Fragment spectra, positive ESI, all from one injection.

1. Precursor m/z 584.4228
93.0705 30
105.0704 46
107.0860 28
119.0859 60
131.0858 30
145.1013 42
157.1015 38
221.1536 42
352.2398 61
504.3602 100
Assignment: Fragments with one fitting formula: 157.1015 C12H13+, 145.1013 C11H13+, 131.0858 C10H11+, 119.0859 C9H11+, 107.0860 C8H11+, 105.0704 C8H9+, 93.0705 C7H9+. Tentative formulas, best first: C36H59NO3P+ 0.14. Collision energy 27.5.

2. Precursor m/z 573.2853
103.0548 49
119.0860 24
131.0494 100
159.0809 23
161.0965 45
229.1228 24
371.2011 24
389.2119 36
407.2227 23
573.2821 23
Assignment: Ion formula probably C35H41O7+. Confidence 0.83. Collision energy 27.5.
Peak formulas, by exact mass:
  103.0548 C8H7+
  119.0860 C9H11+
  131.0494 C9H7O+
  159.0809 C11H11O+
  161.0965 C11H13O+
  229.1228 C15H17O2+
  371.2011 C26H27O2+
  389.2119 C26H29O3+
  407.2227 C26H31O4+
  573.2821 C35H41O7+ (precursor)
Possible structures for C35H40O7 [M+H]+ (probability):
  CC(=O)OC1C(c2ccc(=O)oc2)C2(C)CCC3C(CCC4CC(OC(=O)C=Cc5ccccc5)CCC43C)C23OC13 0.14
  Celastrine B, CC(=O)OC1C(OC(=O)C=Cc2ccccc2)CC(C)C23CC(CC(OC(=O)C=Cc4ccccc4)C12C)C(C)(C)O3 0.06
  other 0.80

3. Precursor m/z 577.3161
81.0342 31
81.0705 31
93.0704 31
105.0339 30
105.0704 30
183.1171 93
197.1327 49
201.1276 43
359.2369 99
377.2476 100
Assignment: Tentative formulas, best first: C35H45O7+ 0.77. Under C35H45O7+: fragment formulas: 377.2476 C26H33O2+, 359.2369 C26H31O+, 201.1276 C14H17O+, 197.1327 C15H17+, 183.1171 C14H15+, 105.0704 C8H9+, 105.0339 C7H5O+, 93.0704 C7H9+, 81.0705 C6H9+, 81.0342 C5H5O+. Collision energy 27.5.

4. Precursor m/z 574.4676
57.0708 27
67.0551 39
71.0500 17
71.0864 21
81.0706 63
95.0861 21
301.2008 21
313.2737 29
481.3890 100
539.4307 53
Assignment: Ion formula probably C32H64NO7+. Collision energy 27.5.
Peak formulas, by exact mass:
  57.0708 C4H9+
  67.0551 C5H7+
  71.0500 C4H7O+
  71.0864 C5H11+
  81.0706 C6H9+
  95.0861 C7H11+
  301.2008 C16H29O5+
  313.2737 C19H37O3+
  481.3890 C29H53O5+ loss of C3H11NO2
  539.4307 C32H59O6+ loss of H2O + NH3

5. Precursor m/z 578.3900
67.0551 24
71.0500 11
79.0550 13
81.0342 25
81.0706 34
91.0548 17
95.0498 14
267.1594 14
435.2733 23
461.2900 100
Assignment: Fragments with one fitting formula: 95.0498 C6H7O+, 91.0548 C7H7+, 81.0706 C6H9+, 81.0342 C5H5O+, 79.0550 C6H7+. Commonly read as 91.0548 (benzyl or tropylium), though other structures fit. Collision energy 27.5.

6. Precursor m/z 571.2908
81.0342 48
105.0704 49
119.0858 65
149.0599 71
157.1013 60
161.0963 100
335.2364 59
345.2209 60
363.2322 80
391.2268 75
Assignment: Fragments with one fitting formula: 157.1013 C12H13+, 119.0858 C9H11+, 105.0704 C8H9+, 81.0342 C5H5O+. Collision energy 27.5.

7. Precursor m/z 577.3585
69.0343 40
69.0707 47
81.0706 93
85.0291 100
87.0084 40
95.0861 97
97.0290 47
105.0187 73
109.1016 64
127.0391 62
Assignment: Tentative formulas, best first: C29H53O11+ 0.71. Top candidate: [M+H]+ of C29H52O11. Under C29H53O11+: fragment formulas: 127.0391 C6H7O3+, 109.1016 C8H13+, 105.0187 C3H5O4+, 97.0290 C5H5O2+, 95.0861 C7H11+, 87.0084 C3H3O3+, 85.0291 C4H5O2+, 81.0706 C6H9+, 69.0707 C5H9+, 69.0343 C4H5O+. Collision energy 27.5.

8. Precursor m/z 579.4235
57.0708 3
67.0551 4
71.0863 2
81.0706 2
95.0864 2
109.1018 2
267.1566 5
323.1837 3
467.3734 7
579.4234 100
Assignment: Fragments with one fitting formula: 109.1018 C8H13+, 81.0706 C6H9+. Collision energy 27.5.

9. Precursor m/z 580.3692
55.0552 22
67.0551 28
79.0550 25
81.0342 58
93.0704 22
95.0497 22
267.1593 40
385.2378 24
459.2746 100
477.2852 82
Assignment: Fragments with one fitting formula: 95.0497 C6H7O+, 93.0704 C7H9+, 81.0342 C5H5O+, 79.0550 C6H7+. Collision energy 27.5.

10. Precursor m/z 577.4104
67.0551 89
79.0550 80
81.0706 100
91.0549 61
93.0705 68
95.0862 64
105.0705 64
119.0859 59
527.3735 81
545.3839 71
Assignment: Ion C34H57O7+, likely [M+H]+ of C34H56O7; structure open. Confidence 0.76. Collision energy 27.5.
Peak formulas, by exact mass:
  67.0551 C5H7+
  79.0550 C6H7+
  81.0706 C6H9+
  91.0549 C7H7+
  93.0705 C7H9+
  95.0862 C7H11+
  105.0705 C8H9+
  119.0859 C9H11+
  527.3735 C33H51O5+ loss of CH6O2
  545.3839 C33H53O6+ loss of CH4O

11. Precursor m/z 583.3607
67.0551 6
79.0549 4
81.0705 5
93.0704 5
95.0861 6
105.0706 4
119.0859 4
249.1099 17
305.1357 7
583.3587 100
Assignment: Ion C33H52NaO7+, likely [M+Na]+ of C33H52O7; structure open. Confidence 0.88. Collision energy 27.5.
Peak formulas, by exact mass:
  67.0551 C5H7+
  79.0549 C6H7+
  81.0705 C6H9+
  93.0704 C7H9+
  95.0861 C7H11+
  105.0706 C8H9+
  119.0859 C9H11+
  249.1099 C12H18NaO4+
  583.3587 C33H52NaO7+ (precursor)

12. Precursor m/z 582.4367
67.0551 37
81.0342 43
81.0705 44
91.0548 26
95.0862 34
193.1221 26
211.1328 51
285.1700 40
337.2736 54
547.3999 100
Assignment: Ion formula probably C33H60NO7+. Collision energy 27.5.
Peak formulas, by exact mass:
  67.0551 C5H7+
  81.0342 C5H5O+
  81.0705 C6H9+
  91.0548 C7H7+
  95.0862 C7H11+
  193.1221 C12H17O2+
  211.1328 C12H19O3+
  285.1700 C15H25O5+
  337.2736 C21H37O3+
  547.3999 C33H55O6+ loss of H2O + NH3

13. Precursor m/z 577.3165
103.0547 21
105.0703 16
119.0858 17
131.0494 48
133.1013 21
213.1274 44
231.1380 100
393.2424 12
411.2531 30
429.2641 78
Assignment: Ion formula probably C35H45O7+. Confidence 0.58. Collision energy 27.5.
Peak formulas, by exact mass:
  103.0547 C8H7+
  105.0703 C8H9+
  119.0858 C9H11+
  131.0494 C9H7O+
  133.1013 C10H13+
  213.1274 C15H17O+
  231.1380 C15H19O2+
  393.2424 C26H33O3+
  411.2531 C26H35O4+
  429.2641 C26H37O5+

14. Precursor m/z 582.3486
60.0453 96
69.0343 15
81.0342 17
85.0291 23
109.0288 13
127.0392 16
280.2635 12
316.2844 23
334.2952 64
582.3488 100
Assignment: Ion formula probably C27H52NO12+. Confidence 0.84. Collision energy 27.5.
Peak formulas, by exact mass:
  60.0453 C2H6NO+
  69.0343 C4H5O+
  81.0342 C5H5O+
  85.0291 C4H5O2+
  109.0288 C6H5O2+
  127.0392 C6H7O3+
  280.2635 C18H34NO+
  334.2952 C18H40NO4+
  582.3488 C27H52NO12+ (precursor)

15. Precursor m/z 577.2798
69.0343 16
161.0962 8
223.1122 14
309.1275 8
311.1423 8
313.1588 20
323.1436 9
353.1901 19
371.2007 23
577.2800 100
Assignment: Ion formula probably C34H41O8+. Confidence 0.78. Collision energy 27.5.
Peak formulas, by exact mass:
  69.0343 C4H5O+
  161.0962 C11H13O+
  223.1122 C16H15O+
  309.1275 C23H17O+
  313.1588 C23H21O+
  323.1436 C24H19O+
  353.1901 C26H25O+
  371.2007 C26H27O2+
  577.2800 C34H41O8+ (precursor)

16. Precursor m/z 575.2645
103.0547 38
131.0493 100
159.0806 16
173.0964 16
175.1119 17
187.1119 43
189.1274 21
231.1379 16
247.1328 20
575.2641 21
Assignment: Ion formula probably C34H39O8+. Confidence 0.60. Collision energy 27.5.
Peak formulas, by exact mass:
  103.0547 C8H7+
  131.0493 C9H7O+
  159.0806 C11H11O+
  173.0964 C12H13O+
  175.1119 C12H15O+
  187.1119 C13H15O+
  189.1274 C13H17O+
  231.1379 C15H19O2+
  247.1328 C15H19O3+
  575.2641 C34H39O8+ (precursor)

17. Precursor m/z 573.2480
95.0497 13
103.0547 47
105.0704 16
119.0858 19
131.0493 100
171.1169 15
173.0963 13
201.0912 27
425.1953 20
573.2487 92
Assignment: Fragments with one fitting formula: 171.1169 C13H15+, 119.0858 C9H11+, 105.0704 C8H9+, 103.0547 C8H7+, 95.0497 C6H7O+. Collision energy 27.5.

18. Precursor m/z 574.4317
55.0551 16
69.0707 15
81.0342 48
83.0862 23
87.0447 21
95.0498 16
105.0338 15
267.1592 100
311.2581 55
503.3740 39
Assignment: Ion formula probably C31H60NO8+. Collision energy 27.5.
Peak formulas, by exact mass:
  55.0551 C4H7+
  69.0707 C5H9+
  81.0342 C5H5O+
  83.0862 C6H11+
  87.0447 C4H7O2+
  95.0498 C6H7O+
  105.0338 C7H5O+
  267.1592 C15H23O4+
  311.2581 C19H35O3+
  503.3740 C31H51O5+ loss of H9NO3

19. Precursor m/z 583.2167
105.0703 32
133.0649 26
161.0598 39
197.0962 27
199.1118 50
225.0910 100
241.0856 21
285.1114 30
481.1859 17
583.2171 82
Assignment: Ion formula probably C31H35O11+. Confidence 0.61. Collision energy 27.5.
Peak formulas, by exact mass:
  105.0703 C8H9+
  133.0649 C9H9O+
  161.0598 C10H9O2+
  197.0962 C14H13O+
  199.1118 C14H15O+
  225.0910 C15H13O2+
  481.1859 C27H29O8+
  583.2171 C31H35O11+ (precursor)

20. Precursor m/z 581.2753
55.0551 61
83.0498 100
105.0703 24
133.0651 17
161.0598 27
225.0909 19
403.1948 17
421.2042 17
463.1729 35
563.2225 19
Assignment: Ion formula probably C33H41O9+. Confidence 0.63. Collision energy 27.5.
Peak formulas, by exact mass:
  55.0551 C4H7+
  83.0498 C5H7O+
  105.0703 C8H9+
  133.0651 C9H9O+
  161.0598 C10H9O2+
  225.0909 C15H13O2+

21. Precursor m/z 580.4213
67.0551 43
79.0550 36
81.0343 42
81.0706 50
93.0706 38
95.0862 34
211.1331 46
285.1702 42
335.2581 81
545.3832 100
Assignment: Ion C33H58NO7+, likely [M+NH4]+ of C33H54O7; structure open. Confidence 0.99. Collision energy 27.5.
Peak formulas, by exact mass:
  67.0551 C5H7+
  79.0550 C6H7+
  81.0343 C5H5O+
  81.0706 C6H9+
  93.0706 C7H9+
  95.0862 C7H11+
  211.1331 C12H19O3+
  285.1702 C15H25O5+
  335.2581 C21H35O3+

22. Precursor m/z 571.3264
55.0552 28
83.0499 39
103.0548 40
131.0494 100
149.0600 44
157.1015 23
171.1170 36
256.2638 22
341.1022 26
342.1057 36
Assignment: Fragments with one fitting formula: 171.1170 C13H15+, 157.1015 C12H13+, 103.0548 C8H7+, 83.0499 C5H7O+. Collision energy 27.5.

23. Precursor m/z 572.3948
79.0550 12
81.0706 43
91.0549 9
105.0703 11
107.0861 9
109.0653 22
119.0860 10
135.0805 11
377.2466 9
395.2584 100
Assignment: Ion C34H54NO6+, likely [M+NH4]+ of C34H50O6; structure open. Confidence 0.83. Collision energy 27.5.
Peak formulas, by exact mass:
  79.0550 C6H7+
  81.0706 C6H9+
  91.0549 C7H7+
  105.0703 C8H9+
  107.0861 C8H11+
  109.0653 C7H9O+
  119.0860 C9H11+
  135.0805 C9H11O+
  395.2584 C26H35O3+

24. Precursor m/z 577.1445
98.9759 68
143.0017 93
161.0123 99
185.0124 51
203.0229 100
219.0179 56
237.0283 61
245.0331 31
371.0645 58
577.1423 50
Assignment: No confident match or formula. Collision energy 27.5.

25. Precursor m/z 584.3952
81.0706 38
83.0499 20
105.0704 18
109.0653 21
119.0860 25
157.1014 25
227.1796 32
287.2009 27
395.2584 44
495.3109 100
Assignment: Ion formula probably C35H54NO6+. Confidence 0.63. Collision energy 27.5.
Peak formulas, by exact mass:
  81.0706 C6H9+
  83.0499 C5H7O+
  105.0704 C8H9+
  109.0653 C7H9O+
  119.0860 C9H11+
  157.1014 C12H13+
  227.1796 C17H23+
  287.2009 C19H27O2+
  395.2584 C26H35O3+
  495.3109 C31H43O5+ loss of C4H11NO

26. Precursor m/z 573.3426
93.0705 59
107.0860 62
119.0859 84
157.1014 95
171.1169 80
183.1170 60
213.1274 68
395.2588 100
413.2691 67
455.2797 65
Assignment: Ion formula probably C33H49O8+. Confidence 0.84. Collision energy 27.5.
Peak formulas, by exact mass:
  93.0705 C7H9+
  107.0860 C8H11+
  119.0859 C9H11+
  157.1014 C12H13+
  171.1169 C13H15+
  183.1170 C14H15+
  213.1274 C15H17O+
  395.2588 C26H35O3+
  413.2691 C26H37O4+
  455.2797 C28H39O5+

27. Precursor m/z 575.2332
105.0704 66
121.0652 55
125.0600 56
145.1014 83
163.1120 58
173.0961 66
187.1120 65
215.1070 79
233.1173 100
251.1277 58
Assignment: Losses from the precursor: C12H20O10 to 251.1277. Tentative formulas, best first: C26H39O14+ 0.90. Top candidate: [M+H]+ of C26H38O14. Under C26H39O14+: peaks explained: 251.1277 C14H19O4+, 233.1173 C14H17O3+, 215.1070 C14H15O2+, 187.1120 C13H15O+, 173.0961 C12H13O+, 163.1120 C11H15O+, 145.1014 C11H13+, 125.0600 C7H9O2+, 121.0652 C8H9O+, 105.0704 C8H9+. Collision energy 27.5.

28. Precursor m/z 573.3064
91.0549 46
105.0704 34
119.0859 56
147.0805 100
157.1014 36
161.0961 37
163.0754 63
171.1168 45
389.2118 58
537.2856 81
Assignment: Ion formula probably C32H45O9+. Confidence 0.80. Collision energy 27.5.
Peak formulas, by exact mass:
  91.0549 C7H7+
  105.0704 C8H9+
  119.0859 C9H11+
  147.0805 C10H11O+
  157.1014 C12H13+
  161.0961 C11H13O+
  163.0754 C10H11O2+
  171.1168 C13H15+
  537.2856 C32H41O7+ loss of 2 H2O

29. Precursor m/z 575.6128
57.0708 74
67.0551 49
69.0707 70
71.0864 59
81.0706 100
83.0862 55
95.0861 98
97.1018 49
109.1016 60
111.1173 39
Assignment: Ion formula probably C40H79O+. Confidence 0.81. Collision energy 27.5.
Peak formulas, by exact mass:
  57.0708 C4H9+
  67.0551 C5H7+
  69.0707 C5H9+
  71.0864 C5H11+
  81.0706 C6H9+
  83.0862 C6H11+
  95.0861 C7H11+
  97.1018 C7H13+
  109.1016 C8H13+
  111.1173 C8H15+

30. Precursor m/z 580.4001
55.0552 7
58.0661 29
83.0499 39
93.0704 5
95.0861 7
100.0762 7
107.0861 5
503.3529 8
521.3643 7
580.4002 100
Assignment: Ion formula probably C36H54NO5+. Confidence 0.63. Collision energy 27.5.
Peak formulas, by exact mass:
  55.0552 C4H7+
  58.0661 C3H8N+
  83.0499 C5H7O+
  93.0704 C7H9+
  95.0861 C7H11+
  100.0762 C5H10NO+
  107.0861 C8H11+
  503.3529 C34H47O3+ loss of C2H7NO2
  521.3643 C34H49O4+ loss of C2H5NO
  580.4002 C36H54NO5+ (precursor)

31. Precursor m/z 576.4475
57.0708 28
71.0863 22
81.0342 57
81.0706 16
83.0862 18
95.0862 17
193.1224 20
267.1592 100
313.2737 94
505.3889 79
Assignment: Ion formula probably C31H62NO8+. Collision energy 27.5.
Peak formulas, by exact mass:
  57.0708 C4H9+
  71.0863 C5H11+
  81.0342 C5H5O+
  81.0706 C6H9+
  83.0862 C6H11+
  95.0862 C7H11+
  193.1224 C12H17O2+
  267.1592 C15H23O4+
  313.2737 C19H37O3+
  505.3889 C31H53O5+ loss of H9NO3

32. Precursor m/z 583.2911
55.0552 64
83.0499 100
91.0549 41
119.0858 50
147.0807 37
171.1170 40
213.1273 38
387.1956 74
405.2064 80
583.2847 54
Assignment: Tentative formulas, best first: C33H43O9+ 0.85; C34H39N4O5+ 0.09. Under C33H43O9+: peaks explained: 405.2064 C26H29O4+, 387.1956 C26H27O3+, 213.1273 C15H17O+, 171.1170 C13H15+, 147.0807 C10H11O+, 119.0858 C9H11+, 91.0549 C7H7+, 83.0499 C5H7O+, 55.0552 C4H7+. Collision energy 27.5.

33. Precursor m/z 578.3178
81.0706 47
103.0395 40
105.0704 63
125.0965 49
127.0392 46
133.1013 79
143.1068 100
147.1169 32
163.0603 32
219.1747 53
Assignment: Ion C27H48NO12+, likely [M+NH4]+ of C27H44O12; structure open. Confidence 0.77. Collision energy 27.5.
Peak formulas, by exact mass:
  81.0706 C6H9+
  103.0395 C4H7O3+
  105.0704 C8H9+
  125.0965 C8H13O+
  127.0392 C6H7O3+
  133.1013 C10H13+
  143.1068 C8H15O2+
  147.1169 C11H15+
  163.0603 C6H11O5+
  219.1747 C15H23O+

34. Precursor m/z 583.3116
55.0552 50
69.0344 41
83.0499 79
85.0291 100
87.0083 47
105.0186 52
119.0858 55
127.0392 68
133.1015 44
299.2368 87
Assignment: Ion formula probably C30H47O11+. Confidence 0.84. Collision energy 27.5.
Peak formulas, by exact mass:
  55.0552 C4H7+
  69.0344 C4H5O+
  83.0499 C5H7O+
  85.0291 C4H5O2+
  87.0083 C3H3O3+
  105.0186 C3H5O4+
  119.0858 C9H11+
  127.0392 C6H7O3+
  133.1015 C10H13+
  299.2368 C21H31O+

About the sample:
Organism listed for the study: Melia azedarach
Acquired on: Q Exactive
Data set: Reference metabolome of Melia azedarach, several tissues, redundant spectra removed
